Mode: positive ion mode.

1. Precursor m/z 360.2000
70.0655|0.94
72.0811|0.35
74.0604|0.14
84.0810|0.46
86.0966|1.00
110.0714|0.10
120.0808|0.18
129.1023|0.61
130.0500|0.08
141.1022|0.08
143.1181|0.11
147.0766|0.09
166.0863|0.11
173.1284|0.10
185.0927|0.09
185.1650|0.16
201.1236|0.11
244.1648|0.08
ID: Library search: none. No confident formula. By mass alone: 147.0766 C5H11N2O3+, 130.0500 C5H8NO3+, 120.0808 C8H10N+, 86.0966 C5H12N+, 84.0810 C5H10N+, 74.0604 C3H8NO+, 72.0811 C4H10N+, 70.0655 C4H8N+. Often a marker: 120.0808 (phenylalanine immonium), 86.0966 (leucine or isoleucine immonium), 84.0810 (lysine or pipecolate immonium); isomers are possible. tR 0.6 min.

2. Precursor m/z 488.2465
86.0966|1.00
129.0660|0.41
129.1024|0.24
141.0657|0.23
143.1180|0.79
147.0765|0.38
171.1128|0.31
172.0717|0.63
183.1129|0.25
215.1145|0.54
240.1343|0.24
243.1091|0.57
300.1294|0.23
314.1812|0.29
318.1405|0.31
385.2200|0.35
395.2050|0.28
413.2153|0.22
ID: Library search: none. No confident formula. Neutral losses: C2H5NO2 to 413.2153. By mass alone: 147.0765 C5H11N2O3+, 141.0657 C6H9N2O2+, 129.0660 C5H9N2O2+, 86.0966 C5H12N+. Often a marker: 86.0966 (leucine or isoleucine immonium); isomers are possible. tR 0.6 min.

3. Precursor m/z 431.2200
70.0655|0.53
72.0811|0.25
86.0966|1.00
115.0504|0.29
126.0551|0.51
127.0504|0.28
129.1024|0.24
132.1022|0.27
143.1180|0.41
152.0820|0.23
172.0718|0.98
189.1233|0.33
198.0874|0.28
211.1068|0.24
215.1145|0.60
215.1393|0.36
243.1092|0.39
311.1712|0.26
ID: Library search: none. No confident formula. By mass alone: 132.1022 C6H14NO2+, 127.0504 C5H7N2O2+, 115.0504 C4H7N2O2+, 86.0966 C5H12N+, 72.0811 C4H10N+, 70.0655 C4H8N+. Often a marker: 86.0966 (leucine or isoleucine immonium), 70.0655 (proline immonium); isomers are possible. tR 0.7 min.

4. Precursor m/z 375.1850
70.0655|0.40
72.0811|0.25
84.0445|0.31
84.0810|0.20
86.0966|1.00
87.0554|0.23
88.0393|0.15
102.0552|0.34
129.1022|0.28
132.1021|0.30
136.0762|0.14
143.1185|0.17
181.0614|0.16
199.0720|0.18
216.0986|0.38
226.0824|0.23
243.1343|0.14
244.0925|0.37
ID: [M+H]+ of C15H26N4O7; a weak lead is Asn-Glu-Ile, CCC(C)C(NC(=O)C(CCC(=O)O)NC(=O)C(N)CC(N)=O)C(=O)O or something close to it. Confidence 0.52. tR 0.7 min.
Peaks: 70.0655 C4H8N+; 72.0811 C4H10N+; 84.0445 C4H6NO+; 84.0810 C5H10N+; 86.0966 C5H12N+; 87.0554 C3H7N2O+; 88.0393 C3H6NO2+; 102.0552 C4H8NO2+; 129.1022 C6H13N2O+; 132.1021 C6H14NO2+; 136.0762 C8H10NO+; 143.1185 C7H15N2O+; 181.0614 C8H9N2O3+; 199.0720 C8H11N2O4+; 216.0986 C8H14N3O4+; 226.0824 C9H12N3O4+; 243.1343 C11H19N2O4+; 244.0925 C9H14N3O5+
Ranked candidates for C15H26N4O7 [M+H]+: Asn-Glu-Ile, CCC(C)C(NC(=O)C(CCC(=O)O)NC(=O)C(N)CC(N)=O)C(=O)O, p=34%; Asn-Glu-Leu, CC(C)CC(NC(=O)C(CCC(=O)O)NC(=O)C(N)CC(N)=O)C(=O)O, p=3%; something else, p=63%

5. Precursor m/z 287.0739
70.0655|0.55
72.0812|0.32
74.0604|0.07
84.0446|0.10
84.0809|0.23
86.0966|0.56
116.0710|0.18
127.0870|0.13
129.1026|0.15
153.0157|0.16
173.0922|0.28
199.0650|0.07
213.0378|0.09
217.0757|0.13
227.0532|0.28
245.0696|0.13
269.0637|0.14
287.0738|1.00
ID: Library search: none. No confident formula. Neutral losses: H2O to 269.0637, C2H4O2 to 227.0532. By mass alone: 116.0710 C5H10NO2+, 86.0966 C5H12N+, 84.0809 C5H10N+, 84.0446 C4H6NO+, 74.0604 C3H8NO+, 72.0812 C4H10N+, 70.0655 C4H8N+. Often a marker: 86.0966 (leucine or isoleucine immonium), 84.0809 (lysine or pipecolate immonium), 84.0446 (glutamate or glutamine fragment); isomers are possible. tR 0.8 min.

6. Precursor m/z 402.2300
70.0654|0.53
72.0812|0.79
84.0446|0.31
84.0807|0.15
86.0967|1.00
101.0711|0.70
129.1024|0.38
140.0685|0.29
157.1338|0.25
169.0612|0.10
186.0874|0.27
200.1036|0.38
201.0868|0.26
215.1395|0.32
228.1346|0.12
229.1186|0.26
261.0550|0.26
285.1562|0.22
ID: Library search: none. No confident formula. By mass alone: 101.0711 C4H9N2O+, 86.0967 C5H12N+, 84.0807 C5H10N+, 84.0446 C4H6NO+, 72.0812 C4H10N+, 70.0654 C4H8N+. Often a marker: 86.0967 (leucine or isoleucine immonium), 84.0446 (glutamate or glutamine fragment), 70.0654 (proline immonium); isomers are possible. tR 0.8 min.

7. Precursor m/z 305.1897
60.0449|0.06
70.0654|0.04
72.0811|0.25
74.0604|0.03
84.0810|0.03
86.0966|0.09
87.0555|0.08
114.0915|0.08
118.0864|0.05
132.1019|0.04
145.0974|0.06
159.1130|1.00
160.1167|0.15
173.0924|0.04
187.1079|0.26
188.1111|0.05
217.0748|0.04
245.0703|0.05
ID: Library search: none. Formula candidates: C14H29N2O3S+ 0.17. By mass alone: 145.0974 C6H13N2O2+, 87.0555 C3H7N2O+, 86.0966 C5H12N+, 72.0811 C4H10N+, 60.0449 C2H6NO+. tR 0.9 min.

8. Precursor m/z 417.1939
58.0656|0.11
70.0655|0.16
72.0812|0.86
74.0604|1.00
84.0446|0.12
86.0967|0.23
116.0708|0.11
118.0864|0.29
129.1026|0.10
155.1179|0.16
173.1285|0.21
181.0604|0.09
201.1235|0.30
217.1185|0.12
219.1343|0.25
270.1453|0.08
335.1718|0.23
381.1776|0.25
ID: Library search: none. No confident formula. By mass alone: 129.1026 C6H13N2O+, 118.0864 C5H12NO2+, 116.0708 C5H10NO2+, 86.0967 C5H12N+, 84.0446 C4H6NO+, 74.0604 C3H8NO+, 72.0812 C4H10N+, 70.0655 C4H8N+, 58.0656 C3H8N+. Often a marker: 86.0967 (leucine or isoleucine immonium), 70.0655 (proline immonium); isomers are possible. tR 1.0 min.

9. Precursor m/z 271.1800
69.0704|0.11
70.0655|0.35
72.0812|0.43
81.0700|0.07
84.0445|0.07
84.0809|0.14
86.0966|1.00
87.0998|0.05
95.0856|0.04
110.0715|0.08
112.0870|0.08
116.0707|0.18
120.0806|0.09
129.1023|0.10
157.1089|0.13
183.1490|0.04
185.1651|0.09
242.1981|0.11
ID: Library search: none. Formula candidates: C17H23N2O+ 0.36. By mass alone: 120.0806 C8H10N+, 86.0966 C5H12N+, 84.0809 C5H10N+, 84.0445 C4H6NO+, 81.0700 C6H9+, 72.0812 C4H10N+, 70.0655 C4H8N+, 69.0704 C5H9+. Often a marker: 86.0966 (leucine or isoleucine immonium), 70.0655 (proline immonium); isomers are possible. tR 1.0 min.

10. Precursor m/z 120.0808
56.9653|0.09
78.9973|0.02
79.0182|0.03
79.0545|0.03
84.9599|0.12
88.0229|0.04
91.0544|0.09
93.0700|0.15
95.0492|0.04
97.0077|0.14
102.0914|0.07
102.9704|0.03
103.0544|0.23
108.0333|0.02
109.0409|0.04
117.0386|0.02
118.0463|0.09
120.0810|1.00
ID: Ion formula C8H10N+; adduct and structure open. tR 1.1 min.

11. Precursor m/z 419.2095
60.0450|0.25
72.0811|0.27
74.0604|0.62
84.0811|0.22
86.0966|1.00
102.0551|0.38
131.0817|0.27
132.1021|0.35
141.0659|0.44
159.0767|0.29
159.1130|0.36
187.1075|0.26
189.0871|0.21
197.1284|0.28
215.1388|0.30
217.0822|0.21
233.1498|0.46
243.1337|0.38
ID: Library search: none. No confident formula. By mass alone: 159.0767 C6H11N2O3+, 141.0659 C6H9N2O2+, 131.0817 C5H11N2O2+, 102.0551 C4H8NO2+, 86.0966 C5H12N+, 84.0811 C5H10N+, 74.0604 C3H8NO+, 72.0811 C4H10N+, 60.0450 C2H6NO+. Often a marker: 86.0966 (leucine or isoleucine immonium), 84.0811 (lysine or pipecolate immonium); isomers are possible. tR 1.3 min.

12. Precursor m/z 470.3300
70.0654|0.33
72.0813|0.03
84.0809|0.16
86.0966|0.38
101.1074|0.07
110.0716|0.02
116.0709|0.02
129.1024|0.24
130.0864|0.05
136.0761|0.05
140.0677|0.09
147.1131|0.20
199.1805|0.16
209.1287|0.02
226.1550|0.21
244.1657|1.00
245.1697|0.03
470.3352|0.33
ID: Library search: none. No confident formula. By mass alone: 147.1131 C6H15N2O2+, 136.0761 C8H10NO+, 101.1074 C5H13N2+, 86.0966 C5H12N+, 84.0809 C5H10N+, 70.0654 C4H8N+. Often a marker: 86.0966 (leucine or isoleucine immonium), 84.0809 (lysine or pipecolate immonium), 70.0654 (proline immonium); isomers are possible. tR 1.3 min.

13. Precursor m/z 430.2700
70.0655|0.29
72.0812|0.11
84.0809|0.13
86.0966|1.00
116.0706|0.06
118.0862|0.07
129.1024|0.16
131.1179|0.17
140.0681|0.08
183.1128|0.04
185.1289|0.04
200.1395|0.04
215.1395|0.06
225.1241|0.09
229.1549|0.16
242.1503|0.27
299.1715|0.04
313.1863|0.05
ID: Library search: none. Formula candidates: C24H36N3O4+ 0.24. By mass alone: 118.0862 C5H12NO2+, 116.0706 C5H10NO2+, 86.0966 C5H12N+, 84.0809 C5H10N+, 72.0812 C4H10N+, 70.0655 C4H8N+. Often a marker: 86.0966 (leucine or isoleucine immonium), 70.0655 (proline immonium); isomers are possible. tR 1.4 min.

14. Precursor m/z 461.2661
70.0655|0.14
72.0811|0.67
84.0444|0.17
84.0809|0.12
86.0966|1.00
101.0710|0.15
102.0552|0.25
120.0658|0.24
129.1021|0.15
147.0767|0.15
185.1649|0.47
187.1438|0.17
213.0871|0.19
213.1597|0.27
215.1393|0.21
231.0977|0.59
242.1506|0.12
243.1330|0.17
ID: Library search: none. Formula candidates: C25H37N2O6+ 0.14. By mass alone: 147.0767 C5H11N2O3+, 120.0658 C4H10NO3+, 102.0552 C4H8NO2+, 101.0710 C4H9N2O+, 86.0966 C5H12N+, 84.0809 C5H10N+, 84.0444 C4H6NO+, 72.0811 C4H10N+, 70.0655 C4H8N+. Often a marker: 86.0966 (leucine or isoleucine immonium), 84.0444 (glutamate or glutamine fragment); isomers are possible. tR 1.4 min.

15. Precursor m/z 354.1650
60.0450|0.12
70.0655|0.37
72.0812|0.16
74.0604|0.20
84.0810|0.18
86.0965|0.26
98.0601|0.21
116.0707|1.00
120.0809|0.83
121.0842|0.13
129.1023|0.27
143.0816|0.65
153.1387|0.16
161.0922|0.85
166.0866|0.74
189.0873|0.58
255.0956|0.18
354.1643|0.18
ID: [M+H]+ of C16H23N3O6; probably Ser-Thr-Phe, CC(O)C(NC(=O)C(N)CO)C(=O)NC(Cc1ccccc1)C(=O)O or a near isomer. Confidence 0.74. tR 1.4 min.
Peaks: 60.0450 C2H6NO+; 70.0655 C4H8N+; 72.0812 C4H10N+; 74.0604 C3H8NO+; 84.0810 C5H10N+; 86.0965 C5H12N+; 98.0601 C5H8NO+; 116.0707 C5H10NO2+; 120.0809 C8H10N+; 129.1023 C6H13N2O+; 143.0816 C6H11N2O2+; 153.1387 C9H17N2+; 161.0922 C6H13N2O3+; 166.0866 C9H12NO2+; 189.0873 C7H13N2O4+; 354.1643 precursor
Ranked candidates for C16H23N3O6 [M+H]+: Ser-Thr-Phe, CC(O)C(NC(=O)C(N)CO)C(=O)NC(Cc1ccccc1)C(=O)O, p=74%; something else, p=26%

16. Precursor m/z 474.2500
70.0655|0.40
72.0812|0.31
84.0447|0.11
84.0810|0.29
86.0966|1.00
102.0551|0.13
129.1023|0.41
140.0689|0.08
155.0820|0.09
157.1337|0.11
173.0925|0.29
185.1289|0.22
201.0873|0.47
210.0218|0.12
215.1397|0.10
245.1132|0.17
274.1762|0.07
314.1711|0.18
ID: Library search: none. No confident formula. By mass alone: 102.0551 C4H8NO2+, 86.0966 C5H12N+, 84.0810 C5H10N+, 84.0447 C4H6NO+, 72.0812 C4H10N+, 70.0655 C4H8N+. Often a marker: 86.0966 (leucine or isoleucine immonium), 84.0810 (lysine or pipecolate immonium), 70.0655 (proline immonium); isomers are possible. tR 1.4 min.

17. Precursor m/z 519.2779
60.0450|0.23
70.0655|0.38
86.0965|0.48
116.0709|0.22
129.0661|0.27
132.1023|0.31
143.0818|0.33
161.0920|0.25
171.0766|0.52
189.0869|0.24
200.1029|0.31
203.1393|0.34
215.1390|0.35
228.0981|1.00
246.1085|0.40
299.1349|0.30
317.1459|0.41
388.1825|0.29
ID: Ion formula probably C21H39N6O9+. Confidence 0.53. tR 1.5 min.
Peaks: 60.0450 C2H6NO+; 70.0655 C4H8N+; 86.0965 C5H12N+; 116.0709 C5H10NO2+; 129.0661 C5H9N2O2+; 132.1023 C6H14NO2+; 143.0818 C6H11N2O2+; 161.0920 C6H13N2O3+; 171.0766 C7H11N2O3+; 189.0869 C7H13N2O4+; 200.1029 C8H14N3O3+; 203.1393 C9H19N2O3+; 215.1390 C10H19N2O3+; 228.0981 C9H14N3O4+; 246.1085 C9H16N3O5+; 317.1459 C12H21N4O6+; 388.1825 C15H26N5O7+

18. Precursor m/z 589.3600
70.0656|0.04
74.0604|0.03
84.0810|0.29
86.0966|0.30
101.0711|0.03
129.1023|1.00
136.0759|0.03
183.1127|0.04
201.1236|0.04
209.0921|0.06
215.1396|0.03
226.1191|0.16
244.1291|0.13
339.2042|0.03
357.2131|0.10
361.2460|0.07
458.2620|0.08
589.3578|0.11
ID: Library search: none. Formula candidates: C31H49N4O7+ 0.10. By mass alone: 86.0966 C5H12N+, 84.0810 C5H10N+. Often a marker: 86.0966 (leucine or isoleucine immonium), 84.0810 (lysine or pipecolate immonium); isomers are possible. tR 1.5 min.

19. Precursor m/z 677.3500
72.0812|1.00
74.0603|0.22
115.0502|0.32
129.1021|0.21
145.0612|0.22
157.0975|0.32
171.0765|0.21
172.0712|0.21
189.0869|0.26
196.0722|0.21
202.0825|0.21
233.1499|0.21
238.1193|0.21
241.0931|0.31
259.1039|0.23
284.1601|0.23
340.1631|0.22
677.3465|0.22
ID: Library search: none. No confident formula. By mass alone: 172.0712 C6H10N3O3+, 171.0765 C7H11N2O3+, 115.0502 C4H7N2O2+, 74.0603 C3H8NO+, 72.0812 C4H10N+. tR 1.6 min.

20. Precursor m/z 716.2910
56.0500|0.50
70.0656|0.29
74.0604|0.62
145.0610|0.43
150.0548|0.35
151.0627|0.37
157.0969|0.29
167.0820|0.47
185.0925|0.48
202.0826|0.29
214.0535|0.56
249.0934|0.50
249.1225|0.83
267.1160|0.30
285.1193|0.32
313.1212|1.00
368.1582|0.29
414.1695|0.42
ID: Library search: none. No confident formula. By mass alone: 145.0610 C5H9N2O3+, 74.0604 C3H8NO+, 70.0656 C4H8N+, 56.0500 C3H6N+. Often a marker: 70.0656 (proline immonium); isomers are possible. tR 1.7 min.

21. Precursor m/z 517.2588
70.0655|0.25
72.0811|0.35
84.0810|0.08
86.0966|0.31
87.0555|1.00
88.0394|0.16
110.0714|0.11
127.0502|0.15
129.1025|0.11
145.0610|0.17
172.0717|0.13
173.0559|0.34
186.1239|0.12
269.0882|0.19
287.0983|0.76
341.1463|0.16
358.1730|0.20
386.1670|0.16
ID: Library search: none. No confident formula. By mass alone: 173.0559 C6H9N2O4+, 145.0610 C5H9N2O3+, 127.0502 C5H7N2O2+, 88.0394 C3H6NO2+, 87.0555 C3H7N2O+, 86.0966 C5H12N+, 84.0810 C5H10N+, 72.0811 C4H10N+, 70.0655 C4H8N+. Often a marker: 86.0966 (leucine or isoleucine immonium), 70.0655 (proline immonium); isomers are possible. tR 1.8 min.

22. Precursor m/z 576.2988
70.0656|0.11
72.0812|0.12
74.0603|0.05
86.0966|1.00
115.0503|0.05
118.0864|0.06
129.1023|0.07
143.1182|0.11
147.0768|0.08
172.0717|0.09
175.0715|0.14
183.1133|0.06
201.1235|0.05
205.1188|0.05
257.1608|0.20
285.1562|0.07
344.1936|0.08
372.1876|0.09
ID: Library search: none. No confident formula. By mass alone: 143.1182 C7H15N2O+, 118.0864 C5H12NO2+, 115.0503 C4H7N2O2+, 86.0966 C5H12N+, 74.0603 C3H8NO+, 72.0812 C4H10N+, 70.0656 C4H8N+. Often a marker: 86.0966 (leucine or isoleucine immonium); isomers are possible. tR 1.9 min.

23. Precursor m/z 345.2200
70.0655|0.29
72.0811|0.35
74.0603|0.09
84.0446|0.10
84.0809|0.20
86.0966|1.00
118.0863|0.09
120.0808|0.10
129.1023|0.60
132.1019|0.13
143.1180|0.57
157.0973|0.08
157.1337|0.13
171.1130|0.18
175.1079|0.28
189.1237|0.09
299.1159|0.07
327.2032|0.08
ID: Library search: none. Formula candidates: C17H33N2O3S+ 0.19. By mass alone: 120.0808 C8H10N+, 118.0863 C5H12NO2+, 86.0966 C5H12N+, 84.0809 C5H10N+, 84.0446 C4H6NO+, 74.0603 C3H8NO+, 72.0811 C4H10N+, 70.0655 C4H8N+. Often a marker: 86.0966 (leucine or isoleucine immonium), 84.0809 (lysine or pipecolate immonium), 70.0655 (proline immonium); isomers are possible. tR 2.0 min.

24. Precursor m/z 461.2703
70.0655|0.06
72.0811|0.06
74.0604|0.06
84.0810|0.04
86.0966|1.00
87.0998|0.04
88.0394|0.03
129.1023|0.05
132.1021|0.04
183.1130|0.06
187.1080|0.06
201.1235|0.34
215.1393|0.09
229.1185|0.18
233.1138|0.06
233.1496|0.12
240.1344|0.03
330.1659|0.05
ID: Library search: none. No confident formula. By mass alone: 86.0966 C5H12N+, 74.0604 C3H8NO+, 72.0811 C4H10N+, 70.0655 C4H8N+. Often a marker: 86.0966 (leucine or isoleucine immonium); isomers are possible. tR 2.0 min.

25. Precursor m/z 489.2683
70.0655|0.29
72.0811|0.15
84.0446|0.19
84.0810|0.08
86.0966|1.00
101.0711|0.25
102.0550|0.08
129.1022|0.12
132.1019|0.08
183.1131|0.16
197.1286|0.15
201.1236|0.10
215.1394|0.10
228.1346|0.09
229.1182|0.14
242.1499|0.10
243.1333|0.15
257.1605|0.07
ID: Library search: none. No confident formula. By mass alone: 102.0550 C4H8NO2+, 101.0711 C4H9N2O+, 86.0966 C5H12N+, 84.0810 C5H10N+, 84.0446 C4H6NO+, 72.0811 C4H10N+, 70.0655 C4H8N+. Often a marker: 86.0966 (leucine or isoleucine immonium), 84.0446 (glutamate or glutamine fragment), 70.0655 (proline immonium); isomers are possible. tR 2.1 min.

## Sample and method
Species: Homo sapiens
MS platform: Q Exactive
Material: vagina
Extract: ethanol-water (9:1)
Clinical group: healthy
Method: C18 positive ESI, Q Exactive
Dataset: Amerindians UrbanizationGradient
Tags: feces, urine, skin, urban
